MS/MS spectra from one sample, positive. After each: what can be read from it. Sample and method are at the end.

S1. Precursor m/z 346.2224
peak 251.0704 / 100 | peak 147.0443 / 58 "C9H7O2+" | peak 327.1680 / 55 | peak 293.0807 / 52 | peak 328.1714 / 43 | peak 143.1068 / 37 "C8H15O2+" | peak 223.0756 / 36 | peak 311.0917 / 35 | peak 99.0442 / 35 "C5H7O2+" | peak 265.0857 / 30
What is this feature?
Likely formula C17H28O6 ([M+NH4]+, ion C17H32NO6+). This scan alone may not settle the call. Estimated probability 0.89. RT = 3.1 min

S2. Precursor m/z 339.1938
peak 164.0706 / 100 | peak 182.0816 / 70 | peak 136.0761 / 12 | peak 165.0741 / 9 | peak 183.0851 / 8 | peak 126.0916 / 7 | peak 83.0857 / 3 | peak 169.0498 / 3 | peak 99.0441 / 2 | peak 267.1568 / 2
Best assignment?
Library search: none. No formula scored well. Small ions: 136.0761 C8H10NO+, 126.0916 C7H12NO+. RT = 3.1 min

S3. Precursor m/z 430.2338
peak 430.2338 / 100 "C23H32N3O5+ (precursor)" | peak 138.0553 / 98 "C7H8NO2+" | peak 245.1285 / 60 "C14H17N2O2+" | peak 305.1497 / 57 "C16H21N2O4+" | peak 370.2127 / 18 "C21H28N3O3+ loss of C2H4O2" | peak 306.1532 / 12 | peak 246.1321 / 11 | peak 140.0710 / 10 "C7H10NO2+" | peak 168.1021 / 7 "C9H14NO2+" | peak 139.0586 / 7
Annotation?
Likely formula C23H31N3O5 ([M+H]+, ion C23H32N3O5+). Estimated probability 0.84. RT = 3.1 min
